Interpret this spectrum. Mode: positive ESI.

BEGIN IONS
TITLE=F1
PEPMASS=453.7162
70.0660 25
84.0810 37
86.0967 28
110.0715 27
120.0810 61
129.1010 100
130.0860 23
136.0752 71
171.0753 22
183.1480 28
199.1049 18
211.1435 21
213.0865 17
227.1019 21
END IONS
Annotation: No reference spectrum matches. Formula: undetermined. By mass alone: 171.0753 C7H11N2O3+, 86.0967 C5H12N+, 84.0810 C5H10N+. RT = 3.2 min

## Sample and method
Source given for the study: food metagenome
MS platform: maXis
This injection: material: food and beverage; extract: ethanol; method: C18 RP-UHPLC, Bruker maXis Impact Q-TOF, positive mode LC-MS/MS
Dataset: Global Foodomics dataset 3500
